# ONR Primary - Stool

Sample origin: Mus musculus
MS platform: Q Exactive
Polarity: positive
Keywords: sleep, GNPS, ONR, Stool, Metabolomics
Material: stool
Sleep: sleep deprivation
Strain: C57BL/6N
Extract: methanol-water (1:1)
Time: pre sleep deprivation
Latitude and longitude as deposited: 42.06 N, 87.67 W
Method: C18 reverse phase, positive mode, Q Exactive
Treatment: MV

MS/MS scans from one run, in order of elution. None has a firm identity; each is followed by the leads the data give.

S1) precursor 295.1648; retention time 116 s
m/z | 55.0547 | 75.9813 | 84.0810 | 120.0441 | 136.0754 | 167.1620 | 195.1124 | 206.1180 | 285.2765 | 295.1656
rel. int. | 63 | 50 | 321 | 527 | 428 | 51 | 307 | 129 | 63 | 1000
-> Likely formula C15H22N2O4 ([M+H]+, ion C15H23N2O4+). Confidence 0.70.
Candidates for C15H22N2O4 [M+H]+, with the chance of each: 2-(6-aminohexanoylamino)-3-(4-hydroxyphenyl)propanoic acid, NCCCCCC(=O)NC(Cc1ccc(O)cc1)C(=O)O 13% | other 87%
Annotated peaks: 55.0547: C4H7+ | 84.0810: C5H10N+ | 120.0441: C7H6NO+ | 136.0754: C8H10NO+ | 195.1124: C10H15N2O2+ | 206.1180: C12H16NO2+ (C3H7NO2 lost) | 295.1656: precursor

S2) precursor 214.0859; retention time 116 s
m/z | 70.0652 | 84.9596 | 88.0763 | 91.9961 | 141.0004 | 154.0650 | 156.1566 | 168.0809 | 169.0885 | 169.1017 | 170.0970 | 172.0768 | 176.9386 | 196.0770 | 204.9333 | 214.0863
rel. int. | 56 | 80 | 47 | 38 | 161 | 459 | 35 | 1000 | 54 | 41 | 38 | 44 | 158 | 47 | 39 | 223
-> Likely formula C13H11NO2 ([M+H]+, ion C13H12NO2+). Confidence 0.71.
Annotated peaks: 154.0650: C11H8N+ (C2H4O2 lost) | 168.0809: C12H10N+ (CH2O2 lost) | 214.0863: precursor

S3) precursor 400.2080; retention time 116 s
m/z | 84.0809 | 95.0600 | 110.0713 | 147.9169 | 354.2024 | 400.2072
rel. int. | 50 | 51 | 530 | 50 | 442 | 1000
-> Likely formula C18H29N3O7 ([M+H]+, ion C18H30N3O7+). This scan alone may not settle the call. Confidence 0.73.
Candidates for C18H29N3O7 [M+H]+, with the chance of each: O=C(CCCCCCCC(=O)OCC(O)CO)NC(Cc1cnc[nH]1)C(=O)O (in silico) 9% | CCC(CO)(CO)COC(=O)CCCCC(=O)NC(Cc1cnc[nH]1)C(=O)O (in silico) 3% | other 88%
Annotated peaks: 84.0809: C5H10N+ | 95.0600: C5H7N2+ | 110.0713: C5H8N3+ | 354.2024: C17H28N3O5+ (CH2O2 lost) | 400.2072: precursor

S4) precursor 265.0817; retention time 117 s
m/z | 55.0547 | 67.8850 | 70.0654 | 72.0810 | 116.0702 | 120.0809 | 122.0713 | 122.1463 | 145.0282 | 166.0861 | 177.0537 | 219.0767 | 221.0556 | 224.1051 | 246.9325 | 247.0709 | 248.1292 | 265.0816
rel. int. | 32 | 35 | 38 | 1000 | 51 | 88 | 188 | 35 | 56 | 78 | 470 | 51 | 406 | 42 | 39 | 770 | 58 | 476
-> Best ion formula, uncertain: C12H13N2O5+. Confidence 0.64.
Annotated peaks: 120.0809: C8H10N+ | 145.0282: C9H5O2+ | 166.0861: C9H12NO2+ (C3HNO3 lost) | 177.0537: C10H9O3+ (C2H4N2O2 lost) | 219.0767: C11H11N2O3+ (CH2O2 lost) | 221.0556: C10H9N2O4+ (C2H4O lost) | 247.0709: C12H11N2O4+ (H2O lost) | 265.0816: precursor

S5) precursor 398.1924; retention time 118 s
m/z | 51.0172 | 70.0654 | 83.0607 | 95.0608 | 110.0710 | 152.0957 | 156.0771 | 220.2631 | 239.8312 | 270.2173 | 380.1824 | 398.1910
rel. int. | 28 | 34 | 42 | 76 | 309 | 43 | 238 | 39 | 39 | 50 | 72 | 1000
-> Likely formula C18H27N3O7 ([M+H]+, ion C18H28N3O7+). This scan alone may not settle the call. Confidence 0.86.
Annotated peaks: 70.0654: C4H8N+ | 83.0607: C4H7N2+ | 95.0608: C5H7N2+ | 110.0710: C5H8N3+ | 156.0771: C6H10N3O2+ | 380.1824: C18H26N3O6+ (H2O lost) | 398.1910: precursor

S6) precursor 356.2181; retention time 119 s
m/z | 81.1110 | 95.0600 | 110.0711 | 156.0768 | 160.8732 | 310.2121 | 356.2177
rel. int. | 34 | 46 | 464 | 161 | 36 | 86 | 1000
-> Likely formula C17H29N3O5 ([M+H]+, ion C17H30N3O5+). This scan alone may not settle the call. Confidence 0.78.
Annotated peaks: 95.0600: C5H7N2+ | 110.0711: C5H8N3+ | 156.0768: C6H10N3O2+ | 310.2121: C16H28N3O3+ (CH2O2 lost) | 356.2177: precursor

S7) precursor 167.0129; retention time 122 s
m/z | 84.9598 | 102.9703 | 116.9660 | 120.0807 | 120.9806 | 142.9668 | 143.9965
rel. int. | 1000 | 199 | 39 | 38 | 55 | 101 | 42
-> Reads as inorganic or metal-containing ion. Confidence 0.80.

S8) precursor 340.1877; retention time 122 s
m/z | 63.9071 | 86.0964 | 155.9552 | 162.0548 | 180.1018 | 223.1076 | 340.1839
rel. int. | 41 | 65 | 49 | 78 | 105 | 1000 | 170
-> Best ion formula, uncertain: C16H26N3O5+. This scan alone may not settle the call. Confidence 0.51.
Annotated peaks: 86.0964: C5H12N+ | 162.0548: C9H8NO2+ | 180.1018: C10H14NO2+ | 223.1076: C11H15N2O3+ | 340.1839: precursor

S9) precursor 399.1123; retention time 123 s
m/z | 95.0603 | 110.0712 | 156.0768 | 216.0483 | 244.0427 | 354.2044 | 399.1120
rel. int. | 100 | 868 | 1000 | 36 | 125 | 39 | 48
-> Small ions: 156.0768 C6H10N3O2+, 110.0712 C5H8N3+, 95.0603 C5H7N2+. Often a marker: 110.0712 (histidine immonium); isomers are possible. Ranked ion formulas (unconfirmed): C19H19N4O4S+ (75% of fragment height).

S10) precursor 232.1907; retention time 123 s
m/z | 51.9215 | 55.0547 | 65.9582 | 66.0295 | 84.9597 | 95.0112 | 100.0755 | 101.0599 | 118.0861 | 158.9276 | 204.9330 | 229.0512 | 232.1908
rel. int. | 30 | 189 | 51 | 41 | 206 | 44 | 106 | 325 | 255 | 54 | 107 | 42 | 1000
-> Composition C12H26NO3+; not identified further. This scan alone may not settle the call. Confidence 0.97.
Annotated peaks: 55.0547: C4H7+ | 100.0755: C5H10NO+ | 101.0599: C5H9O2+ | 118.0861: C5H12NO2+ | 232.1908: precursor

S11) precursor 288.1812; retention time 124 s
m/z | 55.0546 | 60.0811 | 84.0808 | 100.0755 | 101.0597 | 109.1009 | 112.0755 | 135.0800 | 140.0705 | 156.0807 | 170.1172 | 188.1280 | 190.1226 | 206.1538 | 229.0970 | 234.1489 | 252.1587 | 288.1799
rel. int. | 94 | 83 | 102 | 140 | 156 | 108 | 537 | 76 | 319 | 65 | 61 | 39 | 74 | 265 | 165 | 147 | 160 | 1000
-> Likely formula C14H25NO5 ([M+H]+, ion C14H26NO5+). This scan alone may not settle the call. Confidence 0.76.
Annotated peaks: 55.0546: C4H7+ | 60.0811: C3H10N+ | 84.0808: C5H10N+ | 100.0755: C5H10NO+ | 101.0597: C5H9O2+ | 109.1009: C8H13+ | 112.0755: C6H10NO+ | 135.0800: C9H11O+ | 140.0705: C7H10NO2+ | 156.0807: C11H10N+ | 170.1172: C9H16NO2+ | 188.1280: C9H18NO3+ | 190.1226: C12H16NO+ (C2H10O4 lost) | 206.1538: C13H20NO+ (CH6O4 lost) | 234.1489: C14H20NO2+ (3 H2O lost) | 252.1587: C14H22NO3+ (2 H2O lost) | 288.1799: precursor

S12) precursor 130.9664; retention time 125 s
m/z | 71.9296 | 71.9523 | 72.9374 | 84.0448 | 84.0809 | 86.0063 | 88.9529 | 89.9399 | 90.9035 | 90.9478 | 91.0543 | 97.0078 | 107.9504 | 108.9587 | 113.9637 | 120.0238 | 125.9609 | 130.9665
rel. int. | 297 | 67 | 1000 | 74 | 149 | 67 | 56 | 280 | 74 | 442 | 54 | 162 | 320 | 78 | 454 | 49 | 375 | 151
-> Reads as inorganic or metal-containing ion. Confidence 0.80.

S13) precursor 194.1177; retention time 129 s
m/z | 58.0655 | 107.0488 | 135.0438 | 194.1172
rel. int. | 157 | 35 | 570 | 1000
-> Tentatively (4-carboxyphenyl)methyl-trimethylazanium, C[N+](C)(C)Cc1ccc(C(=O)O)cc1 or a related isomer (C11H16NO2, [M]+). Confidence 0.52.
Candidates for C11H16NO2 [M]+, with the chance of each: (4-carboxyphenyl)methyl-trimethylazanium, C[N+](C)(C)Cc1ccc(C(=O)O)cc1 50% | (3-carboxyphenyl)methyl-trimethylazanium, C[N+](C)(C)Cc1cccc(C(=O)O)c1 6% | other 44%
Annotated peaks: 58.0655: C3H8N+ | 107.0488: C7H7O+ (C4H9NO lost) | 135.0438: C8H7O2+ (C3H9N lost) | 194.1172: precursor

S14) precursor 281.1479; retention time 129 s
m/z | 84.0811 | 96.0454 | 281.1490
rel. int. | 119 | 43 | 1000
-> Best ion formula, uncertain: C14H21N2O4+. This scan alone may not settle the call. Confidence 0.71.
Annotated peaks: 84.0811: C5H10N+ | 281.1490: precursor

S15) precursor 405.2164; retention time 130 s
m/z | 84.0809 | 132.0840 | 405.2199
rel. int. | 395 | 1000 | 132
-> Small ions: 84.0809 C5H10N+. Often a marker: 84.0809 (lysine or pipecolate immonium); isomers are possible. Ranked ion formulas (unconfirmed): C17H33N4O5S+ (87% of fragment height).

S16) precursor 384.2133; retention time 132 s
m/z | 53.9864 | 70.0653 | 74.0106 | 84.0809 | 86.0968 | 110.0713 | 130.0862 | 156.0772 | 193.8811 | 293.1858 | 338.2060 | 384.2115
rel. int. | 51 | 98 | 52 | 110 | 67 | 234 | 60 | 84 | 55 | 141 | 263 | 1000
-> Likely formula C18H29N3O6 ([M+H]+, ion C18H30N3O6+). Confidence 0.75.
Candidates for C18H29N3O6 [M+H]+, with the chance of each: O=C(O)CCCCCCCCCC(O)C(=O)NC(Cc1cnc[nH]1)C(=O)O (in silico) 12% | O=C(CCCCCCCC(=O)OCCCO)NC(Cc1c[nH]cn1)C(=O)O (in silico) 3% | other 85%
Annotated peaks: 70.0653: C4H8N+ | 84.0809: C5H10N+ | 86.0968: C5H12N+ | 110.0713: C5H8N3+ | 130.0862: C6H12NO2+ | 156.0772: C6H10N3O2+ | 293.1858: C16H25N2O3+ (C2H5NO3 lost) | 338.2060: C17H28N3O4+ (CH2O2 lost) | 384.2115: precursor

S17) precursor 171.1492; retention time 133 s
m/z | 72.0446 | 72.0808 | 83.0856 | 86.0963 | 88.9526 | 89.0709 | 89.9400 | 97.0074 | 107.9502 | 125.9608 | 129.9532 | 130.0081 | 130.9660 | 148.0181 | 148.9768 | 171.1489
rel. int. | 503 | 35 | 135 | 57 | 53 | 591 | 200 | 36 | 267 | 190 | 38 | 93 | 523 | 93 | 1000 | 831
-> Best ion formula, uncertain: C9H19N2O+.

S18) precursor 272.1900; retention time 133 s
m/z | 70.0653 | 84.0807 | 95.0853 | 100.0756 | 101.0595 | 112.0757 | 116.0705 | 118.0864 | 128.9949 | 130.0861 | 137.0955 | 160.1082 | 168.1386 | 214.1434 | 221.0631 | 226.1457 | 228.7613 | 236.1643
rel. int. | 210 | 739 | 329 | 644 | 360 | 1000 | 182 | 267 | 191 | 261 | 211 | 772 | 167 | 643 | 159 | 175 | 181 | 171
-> Small ions: 95.0853 C7H11+, 84.0807 C5H10N+, 70.0653 C4H8N+. Often a marker: 84.0807 (lysine or pipecolate immonium), 70.0653 (proline immonium); isomers are possible.

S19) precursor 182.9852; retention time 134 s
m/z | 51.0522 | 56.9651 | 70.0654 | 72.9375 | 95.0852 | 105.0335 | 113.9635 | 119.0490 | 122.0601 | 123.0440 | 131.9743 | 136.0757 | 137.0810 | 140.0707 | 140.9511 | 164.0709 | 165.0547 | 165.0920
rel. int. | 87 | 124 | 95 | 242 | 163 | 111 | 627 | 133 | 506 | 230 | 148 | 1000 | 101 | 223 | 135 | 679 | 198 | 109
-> Reads as inorganic or metal-containing ion. This scan alone may not settle the call. Confidence 0.78.

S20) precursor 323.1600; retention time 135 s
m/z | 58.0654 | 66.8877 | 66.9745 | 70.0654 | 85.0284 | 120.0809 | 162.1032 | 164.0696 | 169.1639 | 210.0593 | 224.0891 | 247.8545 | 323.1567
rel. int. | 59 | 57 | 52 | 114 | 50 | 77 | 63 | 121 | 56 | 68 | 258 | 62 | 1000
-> Mass differences fit C8H13NO5 to 120.0809. Small ions: 120.0809 C8H10N+, 85.0284 C4H5O2+, 70.0654 C4H8N+, 58.0654 C3H8N+. Often a marker: 120.0809 (phenylalanine immonium), 70.0654 (proline immonium); isomers are possible.

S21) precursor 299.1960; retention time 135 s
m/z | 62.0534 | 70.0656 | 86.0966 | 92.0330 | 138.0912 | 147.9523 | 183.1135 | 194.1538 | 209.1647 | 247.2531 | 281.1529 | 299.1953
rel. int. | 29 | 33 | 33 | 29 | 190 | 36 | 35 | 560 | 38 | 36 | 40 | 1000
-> Best ion formula, uncertain: C15H27N2O4+. Confidence 0.89.
Annotated peaks: 70.0656: C4H8N+ | 86.0966: C5H12N+ | 138.0912: C8H12NO+ | 183.1135: C9H15N2O2+ | 194.1538: C12H20NO+ | 209.1647: C12H21N2O+ (C3H6O3 lost) | 299.1953: precursor

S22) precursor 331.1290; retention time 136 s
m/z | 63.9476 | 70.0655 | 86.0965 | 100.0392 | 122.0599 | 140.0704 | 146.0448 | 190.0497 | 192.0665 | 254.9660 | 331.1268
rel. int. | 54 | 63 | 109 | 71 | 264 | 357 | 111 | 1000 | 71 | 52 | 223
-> Ranked ion formulas (unconfirmed): C17H19N2O5+ (82% of fragment height). If right, neutral C17H18N2O5, [M+H]+. Under C17H19N2O5+: main product ions: 190.0497 C10H8NO3+, 146.0448 C5H8NO4+, 140.0704 C7H10NO2+, 122.0599 C7H8NO+, 100.0392 C4H6NO2+, 86.0965 C5H12N+, 70.0655 C4H8N+.

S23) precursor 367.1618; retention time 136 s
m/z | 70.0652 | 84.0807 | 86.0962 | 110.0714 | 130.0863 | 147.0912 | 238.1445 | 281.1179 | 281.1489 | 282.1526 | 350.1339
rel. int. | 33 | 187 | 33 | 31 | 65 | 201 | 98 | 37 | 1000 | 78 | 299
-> Best ion formula, uncertain: C16H23N4O6+. This scan alone may not settle the call. Confidence 0.78.
Annotated peaks: 84.0807: C5H10N+ | 130.0863: C6H12NO2+ | 147.0912: C9H11N2+ | 238.1445: C13H20NO3+ | 281.1489: C14H21N2O4+ (C2H2N2O2 lost) | 350.1339: C16H20N3O6+ (NH3 lost)

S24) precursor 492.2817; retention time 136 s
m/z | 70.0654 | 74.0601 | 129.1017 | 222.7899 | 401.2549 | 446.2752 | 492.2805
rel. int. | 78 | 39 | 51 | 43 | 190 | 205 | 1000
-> Best ion formula, uncertain: C24H38N5O6+. Confidence 0.61.
Candidates for C24H37N5O6 [M+H]+, with the chance of each: O=COCN1CCCN2CCN(CC(=O)O)CCCN(CC1)CC(Cc1ccc([N+](=O)[O-])cc1)C2 11% | other 89%
Annotated peaks: 70.0654: C4H8N+ | 74.0601: C3H8NO+ | 129.1017: C6H13N2O+ | 401.2549: C22H33N4O3+ (C2H5NO3 lost) | 446.2752: C23H36N5O4+ (CH2O2 lost) | 492.2805: precursor

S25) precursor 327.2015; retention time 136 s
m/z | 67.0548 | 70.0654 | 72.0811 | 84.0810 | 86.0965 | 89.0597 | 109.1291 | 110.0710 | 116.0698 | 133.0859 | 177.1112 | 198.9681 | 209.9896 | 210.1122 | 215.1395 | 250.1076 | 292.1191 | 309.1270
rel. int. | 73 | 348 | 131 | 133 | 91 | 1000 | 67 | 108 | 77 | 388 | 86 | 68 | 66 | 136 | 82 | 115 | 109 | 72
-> Small ions: 133.0859 C6H13O3+, 110.0710 C5H8N3+, 89.0597 C4H9O2+, 86.0965 C5H12N+, 84.0810 C5H10N+, 72.0811 C4H10N+, 70.0654 C4H8N+, 67.0548 C5H7+. Often a marker: 133.0859 (polyethylene glycol unit), 89.0597 (polyethylene glycol unit), 70.0654 (proline immonium); isomers are possible.
